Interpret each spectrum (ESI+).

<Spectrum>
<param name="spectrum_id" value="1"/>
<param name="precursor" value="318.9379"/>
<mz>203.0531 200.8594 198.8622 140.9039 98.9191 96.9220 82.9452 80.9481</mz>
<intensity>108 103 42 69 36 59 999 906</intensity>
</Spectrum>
Likely inorganic or metal-containing ion. (p = 0.80). Observed at 0.6 min.

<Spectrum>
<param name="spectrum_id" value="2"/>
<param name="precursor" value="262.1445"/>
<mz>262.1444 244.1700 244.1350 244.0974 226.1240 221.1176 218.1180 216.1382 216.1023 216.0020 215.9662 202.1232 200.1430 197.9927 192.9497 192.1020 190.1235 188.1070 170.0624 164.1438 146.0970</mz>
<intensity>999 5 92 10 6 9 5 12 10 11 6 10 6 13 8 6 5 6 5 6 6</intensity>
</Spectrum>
Tentative composition C15H20NO3+. Observed at 0.7 min.

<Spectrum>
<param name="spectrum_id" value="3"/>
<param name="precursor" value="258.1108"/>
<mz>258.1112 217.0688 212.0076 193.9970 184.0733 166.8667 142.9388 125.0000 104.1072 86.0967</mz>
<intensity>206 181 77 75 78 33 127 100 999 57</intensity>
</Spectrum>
The ion is C8H21NO6P+. This scan alone may not settle the call. (p = 0.97). Observed at 0.8 min.
Peak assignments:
86.0967 C5H12N+
104.1072 C5H14NO+
125.0000 C2H6O4P+
184.0733 C5H15NO4P+ (C3H6O2 lost)
258.1112 precursor

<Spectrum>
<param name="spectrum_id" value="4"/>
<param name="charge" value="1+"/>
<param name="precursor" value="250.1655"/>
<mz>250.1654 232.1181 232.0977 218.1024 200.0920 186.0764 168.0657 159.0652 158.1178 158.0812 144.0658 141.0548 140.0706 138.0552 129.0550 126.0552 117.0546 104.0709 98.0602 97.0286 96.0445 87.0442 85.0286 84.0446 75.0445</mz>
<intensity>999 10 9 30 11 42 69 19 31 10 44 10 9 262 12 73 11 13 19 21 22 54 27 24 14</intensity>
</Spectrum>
Tentative composition C11H24NO5+. Another ion of the same compound would help confirm this. Observed at 0.9 min.

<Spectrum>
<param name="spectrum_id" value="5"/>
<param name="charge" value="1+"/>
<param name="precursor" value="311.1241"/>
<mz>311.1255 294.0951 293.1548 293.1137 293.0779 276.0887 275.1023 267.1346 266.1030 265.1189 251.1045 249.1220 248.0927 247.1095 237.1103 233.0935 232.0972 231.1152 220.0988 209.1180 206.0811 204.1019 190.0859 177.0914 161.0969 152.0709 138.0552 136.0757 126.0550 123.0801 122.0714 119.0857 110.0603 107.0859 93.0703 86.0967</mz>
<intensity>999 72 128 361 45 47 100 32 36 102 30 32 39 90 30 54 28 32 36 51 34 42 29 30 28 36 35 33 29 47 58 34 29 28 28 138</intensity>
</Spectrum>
C14H19N2O6+; most likely C14H18N2O6 as [M+H]+. No structure assigned. (p = 0.84). Observed at 1.2 min.
Peak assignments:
86.0967 C5H12N+
93.0703 C7H9+
107.0859 C8H11+
110.0603 C6H8NO+
119.0857 C9H11+
123.0801 C8H11O+
126.0550 C6H8NO2+
136.0757 C8H10NO+
138.0552 C7H8NO2+
152.0709 C8H10NO2+
161.0969 C11H13O+
177.0914 C11H13O2+
190.0859 C11H12NO2+
204.1019 C12H14NO2+
206.0811 C11H12NO3+
209.1180 C12H17O3+
232.0972 C13H14NO3+ (CH5NO3 lost)
248.0927 C13H14NO4+ (CH5NO2 lost)
265.1189 C13H17N2O4+ (CH2O2 lost)
266.1030 C13H16NO5+ (CH3NO lost)
267.1346 C13H19N2O4+ (CO2 lost)
275.1023 C14H15N2O4+ (2 H2O lost)
293.1137 C14H17N2O5+ (H2O lost)
311.1255 precursor

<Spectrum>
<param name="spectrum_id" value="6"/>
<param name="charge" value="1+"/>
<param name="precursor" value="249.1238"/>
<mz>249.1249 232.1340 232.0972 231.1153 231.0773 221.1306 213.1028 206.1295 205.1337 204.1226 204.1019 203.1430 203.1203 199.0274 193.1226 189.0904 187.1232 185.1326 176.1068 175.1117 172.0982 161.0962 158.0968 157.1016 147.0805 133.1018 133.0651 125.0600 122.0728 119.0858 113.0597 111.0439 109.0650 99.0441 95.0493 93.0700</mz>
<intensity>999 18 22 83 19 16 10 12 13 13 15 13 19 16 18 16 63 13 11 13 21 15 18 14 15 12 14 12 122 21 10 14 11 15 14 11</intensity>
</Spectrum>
Tentative composition C13H17N2O3+. (p = 0.87). Observed at 1.3 min.
Peak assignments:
93.0700 C7H9+
95.0493 C6H7O+
99.0441 C5H7O2+
109.0650 C7H9O+
111.0439 C6H7O2+
113.0597 C6H9O2+
119.0858 C9H11+
122.0728 C8H10O+•
125.0600 C7H9O2+
133.0651 C9H9O+
133.1018 C10H13+
147.0805 C10H11O+
157.1016 C12H13+ (CH4N2O3 lost)
158.0968 C11H12N+ (C2H5NO3 lost)
161.0962 C11H13O+ (C2H4N2O2 lost)
175.1117 C12H15O+ (CH2N2O2 lost)
176.1068 C11H14NO+ (C2H3NO2 lost)
187.1232 C12H15N2+ (CH2O3 lost)
189.0904 C12H13O2+ (CH4N2O lost)
193.1226 C12H17O2+ (CN2O lost)
204.1019 C12H14NO2+ (CH3NO lost)
205.1337 C12H17N2O+ (CO2 lost)
213.1028 C13H13N2O+ (2 H2O lost)
232.0972 C13H14NO3+ (NH3 lost)
249.1249 precursor

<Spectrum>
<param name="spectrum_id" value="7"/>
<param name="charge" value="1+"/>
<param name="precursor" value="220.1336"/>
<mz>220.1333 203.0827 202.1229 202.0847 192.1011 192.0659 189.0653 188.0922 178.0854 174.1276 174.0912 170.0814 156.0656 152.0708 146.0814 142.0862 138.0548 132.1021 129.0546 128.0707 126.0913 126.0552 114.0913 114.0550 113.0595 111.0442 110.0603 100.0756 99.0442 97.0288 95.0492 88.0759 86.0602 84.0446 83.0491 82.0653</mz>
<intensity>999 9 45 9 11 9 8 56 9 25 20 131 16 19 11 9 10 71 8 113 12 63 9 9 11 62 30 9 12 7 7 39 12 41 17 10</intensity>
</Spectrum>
C13H18NO2+; most likely C13H17NO2 as [M+H]+. No structure assigned. (p = 0.79). Observed at 1.4 min.
Peak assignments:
82.0653 C5H8N+
83.0491 C5H7O+
84.0446 C4H6NO+
86.0602 C4H8NO+
88.0759 C4H10NO+
95.0492 C6H7O+
97.0288 C5H5O2+
99.0442 C5H7O2+
100.0756 C5H10NO+
110.0603 C6H8NO+
111.0442 C6H7O2+
113.0595 C6H9O2+
114.0550 C5H8NO2+
114.0913 C6H12NO+
126.0552 C6H8NO2+ (C7H10 lost)
126.0913 C7H12NO+ (C6H6O lost)
128.0707 C6H10NO2+ (C7H8 lost)
132.1021 C6H14NO2+ (C7H4 lost)
138.0548 C7H8NO2+ (C6H10 lost)
142.0862 C7H12NO2+ (C6H6 lost)
152.0708 C8H10NO2+ (C5H8 lost)
174.0912 C11H12NO+ (C2H6O lost)
174.1276 C12H16N+ (CH2O2 lost)
202.1229 C13H16NO+ (H2O lost)
220.1333 precursor

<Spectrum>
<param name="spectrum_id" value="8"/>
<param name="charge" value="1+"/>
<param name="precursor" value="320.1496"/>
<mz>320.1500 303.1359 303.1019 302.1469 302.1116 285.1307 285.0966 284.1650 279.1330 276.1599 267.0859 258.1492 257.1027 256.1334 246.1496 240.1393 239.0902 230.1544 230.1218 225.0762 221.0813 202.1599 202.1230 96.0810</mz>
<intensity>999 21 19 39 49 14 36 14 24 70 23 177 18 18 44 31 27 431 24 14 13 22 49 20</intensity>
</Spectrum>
C17H22NO5+; most likely C17H21NO5 as [M+H]+. No structure assigned. (p = 0.87). Observed at 2.8 min.
Peak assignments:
96.0810 C6H10N+
202.1230 C13H16NO+
202.1599 C14H20N+
230.1544 C15H20NO+ (C2H2O4 lost)
240.1393 C16H18NO+ (CH4O4 lost)
246.1496 C15H20NO2+ (C2H2O3 lost)
256.1334 C16H18NO2+ (CH2O2 + H2O lost)
258.1492 C16H20NO2+ (CH2O3 lost)
276.1599 C16H22NO3+ (CO2 lost)
320.1500 precursor

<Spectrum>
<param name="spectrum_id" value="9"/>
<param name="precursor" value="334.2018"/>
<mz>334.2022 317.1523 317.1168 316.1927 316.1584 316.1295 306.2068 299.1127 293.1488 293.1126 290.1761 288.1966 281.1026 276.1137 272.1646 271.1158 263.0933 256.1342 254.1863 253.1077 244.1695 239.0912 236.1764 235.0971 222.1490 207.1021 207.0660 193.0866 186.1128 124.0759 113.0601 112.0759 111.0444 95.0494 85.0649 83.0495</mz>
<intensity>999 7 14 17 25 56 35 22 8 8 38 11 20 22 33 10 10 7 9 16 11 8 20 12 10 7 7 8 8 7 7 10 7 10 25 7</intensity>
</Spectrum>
C19H28NO4+; most likely C19H27NO4 as [M+H]+. No structure assigned. (p = 0.78). Observed at 3.0 min.
Peak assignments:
83.0495 C5H7O+
85.0649 C5H9O+
95.0494 C6H7O+
111.0444 C6H7O2+
112.0759 C6H10NO+
113.0601 C6H9O2+
124.0759 C7H10NO+
186.1128 C9H16NO3+
193.0866 C11H13O3+
207.0660 C11H11O4+
207.1021 C12H15O3+
222.1490 C13H20NO2+
235.0971 C13H15O4+ (C6H13N lost)
236.1764 C15H24O2+•
244.1695 C16H22NO+ (C3H6O3 lost)
256.1342 C16H18NO2+ (C3H10O2 lost)
272.1646 C17H22NO2+ (C2H6O2 lost)
288.1966 C18H26NO2+ (CH2O2 lost)
290.1761 C17H24NO3+ (C2H4O lost)
306.2068 C18H28NO3+ (CO lost)
334.2022 precursor

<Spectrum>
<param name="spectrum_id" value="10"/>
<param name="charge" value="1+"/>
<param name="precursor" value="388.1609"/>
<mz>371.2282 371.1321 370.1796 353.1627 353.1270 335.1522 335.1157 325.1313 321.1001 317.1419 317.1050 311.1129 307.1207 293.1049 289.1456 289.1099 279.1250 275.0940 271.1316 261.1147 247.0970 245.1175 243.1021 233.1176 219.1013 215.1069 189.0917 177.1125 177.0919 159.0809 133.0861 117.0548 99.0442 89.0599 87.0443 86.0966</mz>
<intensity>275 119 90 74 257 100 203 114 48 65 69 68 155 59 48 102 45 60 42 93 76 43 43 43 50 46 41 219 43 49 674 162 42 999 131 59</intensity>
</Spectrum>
C17H26NO9+; most likely C17H22O9 as [M+NH4]+. No structure assigned. This scan alone may not settle the call. (p = 0.92). Observed at 3.8 min.
Peak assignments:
87.0443 C4H7O2+
89.0599 C4H9O2+
99.0442 C5H7O2+
117.0548 C5H9O3+
133.0861 C6H13O3+
159.0809 C11H11O+
177.0919 C11H13O2+
177.1125 C8H17O4+
189.0917 C12H13O2+
215.1069 C14H15O2+
219.1013 C13H15O3+
233.1176 C14H17O3+
243.1021 C15H15O3+
245.1175 C15H17O3+
247.0970 C14H15O4+
311.1129 C15H19O7+ (C2H7NO2 lost)

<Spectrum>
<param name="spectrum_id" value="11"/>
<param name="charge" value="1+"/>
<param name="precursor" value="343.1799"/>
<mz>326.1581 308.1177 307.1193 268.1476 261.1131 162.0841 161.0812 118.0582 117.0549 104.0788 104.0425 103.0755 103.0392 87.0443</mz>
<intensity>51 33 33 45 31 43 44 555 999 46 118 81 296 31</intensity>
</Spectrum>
C13H28NO9+; most likely C13H24O9 as [M+NH4]+. No structure assigned. What was isolated is the M+1 isotope of that ion. (p = 0.83). Observed at 3.9 min.

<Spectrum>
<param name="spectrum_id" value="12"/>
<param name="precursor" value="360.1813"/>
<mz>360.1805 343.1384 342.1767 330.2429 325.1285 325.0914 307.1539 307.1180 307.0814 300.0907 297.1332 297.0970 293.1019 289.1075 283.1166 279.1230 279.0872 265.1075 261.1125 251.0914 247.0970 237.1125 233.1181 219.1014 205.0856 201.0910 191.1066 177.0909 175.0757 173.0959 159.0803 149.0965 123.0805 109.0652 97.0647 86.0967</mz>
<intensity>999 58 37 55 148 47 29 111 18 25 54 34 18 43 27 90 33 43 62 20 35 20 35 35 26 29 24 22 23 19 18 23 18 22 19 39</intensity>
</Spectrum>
By mass alone: 149.0965 C10H13O+, 123.0805 C8H11O+, 109.0652 C7H9O+, 97.0647 C6H9O+, 86.0967 C5H12N+. Often a marker: 86.0967 (leucine or isoleucine immonium); isomers are possible. Observed at 4.0 min.

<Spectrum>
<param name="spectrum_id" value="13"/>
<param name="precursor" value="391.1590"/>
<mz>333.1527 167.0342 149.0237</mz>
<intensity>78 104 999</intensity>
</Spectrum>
Tentative composition C15H28NaO10+. This scan alone may not settle the call. (p = 0.62). Observed at 4.2 min.
Candidates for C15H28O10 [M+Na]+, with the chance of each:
COC(=O)COCCOCCOCCOCCOCCOCC(=O)O: 0.24
none of these: 0.76
Peak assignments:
149.0237 C8H5O3+
167.0342 C8H7O4+
333.1527 C13H26NaO8+ (C2H2O2 lost)

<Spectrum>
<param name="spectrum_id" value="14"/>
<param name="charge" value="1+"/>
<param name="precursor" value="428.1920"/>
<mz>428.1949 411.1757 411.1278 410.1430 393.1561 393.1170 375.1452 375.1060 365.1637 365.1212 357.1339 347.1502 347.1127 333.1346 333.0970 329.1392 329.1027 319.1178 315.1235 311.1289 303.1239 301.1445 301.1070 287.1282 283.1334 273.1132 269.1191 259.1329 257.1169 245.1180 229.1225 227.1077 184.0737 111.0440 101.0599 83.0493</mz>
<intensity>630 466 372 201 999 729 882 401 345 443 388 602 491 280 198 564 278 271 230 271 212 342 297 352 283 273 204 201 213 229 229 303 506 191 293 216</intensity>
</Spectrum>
Precursor loses H2O + NH3 to 393.1561. By mass alone: 111.0440 C6H7O2+, 101.0599 C5H9O2+, 83.0493 C5H7O+. Observed at 4.2 min.

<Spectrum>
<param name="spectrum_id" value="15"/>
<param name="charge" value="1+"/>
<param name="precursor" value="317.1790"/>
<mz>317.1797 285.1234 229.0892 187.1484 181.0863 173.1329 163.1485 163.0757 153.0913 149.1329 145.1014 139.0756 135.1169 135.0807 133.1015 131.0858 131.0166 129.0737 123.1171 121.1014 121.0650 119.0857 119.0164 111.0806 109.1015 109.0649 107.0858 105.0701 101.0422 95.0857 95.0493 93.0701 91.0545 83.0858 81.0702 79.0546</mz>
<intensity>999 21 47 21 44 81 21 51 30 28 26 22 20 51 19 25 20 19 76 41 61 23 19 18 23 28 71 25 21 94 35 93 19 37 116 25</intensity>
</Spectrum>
By mass alone: 173.1329 C13H17+, 163.1485 C12H19+, 149.1329 C11H17+, 145.1014 C11H13+, 135.1169 C10H15+, 133.1015 C10H13+, 131.0858 C10H11+, 123.1171 C9H15+, 121.1014 C9H13+, 119.0857 C9H11+, 111.0806 C7H11O+, 109.1015 C8H13+, 109.0649 C7H9O+, 107.0858 C8H11+, 105.0701 C8H9+, 95.0857 C7H11+, 95.0493 C6H7O+, 93.0701 C7H9+, 91.0545 C7H7+, 83.0858 C6H11+, 81.0702 C6H9+, 79.0546 C6H7+. Often a marker: 91.0545 (benzyl or tropylium); isomers are possible. Tentative formulas, best first: C16H29O4S+, score 0.41. Observed at 4.5 min.

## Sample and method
Source given for the study: environmental samples
Instrument: Q Exactive
Preparation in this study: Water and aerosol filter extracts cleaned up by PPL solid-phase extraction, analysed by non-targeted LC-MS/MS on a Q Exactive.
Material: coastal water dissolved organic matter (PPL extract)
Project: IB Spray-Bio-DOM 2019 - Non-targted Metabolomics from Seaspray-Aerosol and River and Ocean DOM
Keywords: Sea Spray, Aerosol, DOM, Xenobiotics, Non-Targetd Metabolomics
